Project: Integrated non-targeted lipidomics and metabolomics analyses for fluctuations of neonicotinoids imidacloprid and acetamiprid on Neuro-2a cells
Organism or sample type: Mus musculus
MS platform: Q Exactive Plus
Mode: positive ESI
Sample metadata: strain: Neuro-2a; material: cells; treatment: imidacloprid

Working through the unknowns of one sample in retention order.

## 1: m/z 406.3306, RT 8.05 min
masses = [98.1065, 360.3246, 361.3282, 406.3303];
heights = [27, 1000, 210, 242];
ann = ["", "C22H43NNaO+ (loss of CH2O2)", "", "C23H45NNaO3+ precursor"]
Result: Tentative composition C23H45NNaO3+. A better scan would help confirm this.
Chance of each structure for C23H45NO3 [M+Na]+: 21% Serinolamide A, CCCCCCCCCCCCCC=CCCC(=O)N(C)C(CO)COC; 3% 11-(dodecanoylamino)undecanoic acid, CCCCCCCCCCCC(=O)NCCCCCCCCCCC(=O)O; 76% none of these

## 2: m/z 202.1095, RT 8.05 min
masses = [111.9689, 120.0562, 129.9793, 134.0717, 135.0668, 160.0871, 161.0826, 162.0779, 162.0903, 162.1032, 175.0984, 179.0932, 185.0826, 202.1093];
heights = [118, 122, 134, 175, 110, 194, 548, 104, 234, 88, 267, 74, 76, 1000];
ann = ["", "C6H6N3+ (loss of C4H6N2)", "", "C7H8N3+ (loss of C3H4N2)", "C6H7N4+ (loss of C4H5N)", "C9H10N3+ (loss of CH2N2)", "C8H9N4+ (loss of C2H3N)", "C7H8N5+ (loss of C3H4)", "C8H10N4+•", "C9H12N3+ (loss of CN2)", "C9H11N4+ (loss of HCN)", "", "C10H9N4+ (loss of NH3)", "C10H12N5+ precursor"]
Result: Tentative composition C10H12N5+. The call may need more than this one scan.

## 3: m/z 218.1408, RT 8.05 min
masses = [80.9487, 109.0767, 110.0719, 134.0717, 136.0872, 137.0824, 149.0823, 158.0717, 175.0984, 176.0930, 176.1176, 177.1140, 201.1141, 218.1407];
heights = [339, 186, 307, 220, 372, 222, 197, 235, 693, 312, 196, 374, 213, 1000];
ann = ["", "C6H9N2+", "C5H8N3+", "C7H8N3+ (loss of C4H8N2)", "C7H10N3+ (loss of C4H6N2)", "C6H9N4+ (loss of C5H7N)", "C7H9N4+ (loss of C4H7N)", "C9H8N3+ (loss of C2H8N2)", "C9H11N4+ (loss of C2H5N)", "", "", "", "C11H13N4+ (loss of NH3)", "C11H16N5+ precursor"]
Result: Tentative composition C11H16N5+.

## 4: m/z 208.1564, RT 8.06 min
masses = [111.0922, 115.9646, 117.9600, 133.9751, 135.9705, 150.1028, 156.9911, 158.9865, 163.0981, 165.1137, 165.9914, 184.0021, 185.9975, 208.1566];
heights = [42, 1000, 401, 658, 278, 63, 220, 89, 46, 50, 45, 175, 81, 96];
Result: Tentative composition C10H18N5+. The call may need more than this one scan. Some main peaks are unassigned, so the spectrum may be mixed.

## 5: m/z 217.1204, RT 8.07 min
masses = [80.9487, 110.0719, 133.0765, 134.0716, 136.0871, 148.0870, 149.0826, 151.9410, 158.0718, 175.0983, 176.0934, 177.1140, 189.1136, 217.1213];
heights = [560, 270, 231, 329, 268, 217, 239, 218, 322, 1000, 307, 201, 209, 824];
ann = ["", "C5H8N3+", "C8H9N2+ (loss of C2H4N4)", "C7H8N3+ (loss of C3H5N3)", "C7H10N3+ (loss of C3H3N3)", "C8H10N3+ (loss of C2H3N3)", "C7H9N4+ (loss of C3H4N2)", "", "C9H8N3+ (loss of CH5N3)", "C9H11N4+ (loss of CH2N2)", "C8H10N5+ (loss of C2H3N)", "", "", "C10H13N6+ precursor"]
Result: Tentative composition C10H13N6+. A better scan would help confirm this.

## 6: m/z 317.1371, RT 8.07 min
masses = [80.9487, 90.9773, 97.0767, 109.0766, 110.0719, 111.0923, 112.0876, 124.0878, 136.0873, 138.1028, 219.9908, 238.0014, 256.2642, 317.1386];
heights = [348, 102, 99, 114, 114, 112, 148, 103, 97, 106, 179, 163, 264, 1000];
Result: Low-mass fragments fit 138.1028 C7H12N3+, 136.0873 C7H10N3+, 124.0878 C6H10N3+, 112.0876 C5H10N3+, 111.0923 C6H11N2+, 110.0719 C5H8N3+, 109.0766 C6H9N2+, 97.0767 C5H9N2+. Commonly read as 110.0719 (histidine immonium), though other structures fit.

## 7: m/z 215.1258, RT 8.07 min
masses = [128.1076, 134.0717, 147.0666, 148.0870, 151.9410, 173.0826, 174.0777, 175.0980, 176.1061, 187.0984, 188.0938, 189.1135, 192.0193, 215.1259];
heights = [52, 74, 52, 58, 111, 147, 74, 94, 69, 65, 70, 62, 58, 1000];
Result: Low-mass fragments fit 148.0870 C8H10N3+, 134.0717 C7H8N3+.

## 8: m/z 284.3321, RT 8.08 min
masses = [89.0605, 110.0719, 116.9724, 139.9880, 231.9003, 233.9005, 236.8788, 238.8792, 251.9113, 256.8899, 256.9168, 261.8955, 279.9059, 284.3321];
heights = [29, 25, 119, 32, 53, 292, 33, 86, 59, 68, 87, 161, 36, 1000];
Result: Likely inorganic or metal-containing ion. A better scan would help confirm this.

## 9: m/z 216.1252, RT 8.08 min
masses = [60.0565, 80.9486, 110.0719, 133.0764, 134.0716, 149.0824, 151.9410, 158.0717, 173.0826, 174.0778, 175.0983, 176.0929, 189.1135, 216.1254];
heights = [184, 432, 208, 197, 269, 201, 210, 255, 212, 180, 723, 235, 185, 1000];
ann = ["", "", "C5H8N3+", "C8H9N2+ (loss of C3H5N3)", "C7H8N3+ (loss of C4H6N2)", "C7H9N4+ (loss of C4H5N)", "", "C9H8N3+ (loss of C2H6N2)", "C9H9N4+ (loss of C2H5N)", "C8H8N5+ (loss of C3H6)", "C9H11N4+ (loss of C2H3N)", "", "C10H13N4+ (loss of HCN)", "C11H14N5+ precursor"]
Result: Tentative composition C11H14N5+. A better scan would help confirm this.

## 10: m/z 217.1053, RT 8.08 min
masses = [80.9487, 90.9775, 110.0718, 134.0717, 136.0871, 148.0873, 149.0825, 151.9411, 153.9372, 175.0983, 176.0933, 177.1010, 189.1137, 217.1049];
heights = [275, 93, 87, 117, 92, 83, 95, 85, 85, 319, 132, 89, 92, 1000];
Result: Low-mass fragments fit 148.0873 C8H10N3+, 136.0871 C7H10N3+, 134.0717 C7H8N3+, 110.0718 C5H8N3+. Commonly read as 110.0718 (histidine immonium), though other structures fit.

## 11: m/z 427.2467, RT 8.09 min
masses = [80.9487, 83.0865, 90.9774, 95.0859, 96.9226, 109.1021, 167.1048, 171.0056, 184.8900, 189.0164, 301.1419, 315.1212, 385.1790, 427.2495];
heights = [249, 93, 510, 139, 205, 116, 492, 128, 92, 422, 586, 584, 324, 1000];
ann = ["", "C6H11+", "", "C7H11+", "", "C8H13+", "C8H16NaO2+", "", "", "C8H6NaO4+", "C16H22NaO4+", "C16H20NaO5+", "", "C24H36NaO5+ precursor"]
Result: Tentative composition C24H36NaO5+.

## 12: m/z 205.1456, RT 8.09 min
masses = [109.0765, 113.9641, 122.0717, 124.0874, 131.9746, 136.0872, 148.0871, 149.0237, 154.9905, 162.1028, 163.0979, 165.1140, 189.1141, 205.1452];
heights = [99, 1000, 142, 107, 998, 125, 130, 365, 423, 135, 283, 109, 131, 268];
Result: Precursor loses C3H6 to 163.0979. Low-mass fragments fit 162.1028 C9H12N3+, 148.0871 C8H10N3+, 136.0872 C7H10N3+, 124.0874 C6H10N3+, 122.0717 C6H8N3+, 109.0765 C6H9N2+.

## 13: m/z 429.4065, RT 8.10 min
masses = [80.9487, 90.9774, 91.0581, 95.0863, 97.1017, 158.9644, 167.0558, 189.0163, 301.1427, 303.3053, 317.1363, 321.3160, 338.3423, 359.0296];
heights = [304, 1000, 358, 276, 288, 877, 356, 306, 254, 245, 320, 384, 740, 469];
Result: Low-mass fragments fit 97.1017 C7H13+, 95.0863 C7H11+.

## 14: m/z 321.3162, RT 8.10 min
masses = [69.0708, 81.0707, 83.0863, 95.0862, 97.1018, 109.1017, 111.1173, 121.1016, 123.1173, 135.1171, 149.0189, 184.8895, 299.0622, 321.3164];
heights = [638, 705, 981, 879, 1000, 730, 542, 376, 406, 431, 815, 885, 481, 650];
ann = ["C5H9+", "C6H9+", "C6H11+", "C7H11+", "C7H13+", "C8H13+", "C8H15+", "C9H13+", "C9H15+", "C10H15+", "", "", "", "C22H41O+ precursor"]
Result: Ion formula C22H41O+; adduct and structure open.

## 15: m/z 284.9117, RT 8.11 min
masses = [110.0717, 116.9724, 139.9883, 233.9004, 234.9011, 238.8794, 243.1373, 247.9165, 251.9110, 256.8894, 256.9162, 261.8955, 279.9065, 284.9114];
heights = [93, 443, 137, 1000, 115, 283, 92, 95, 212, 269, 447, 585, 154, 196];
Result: Likely inorganic or metal-containing ion. A better scan would help confirm this.
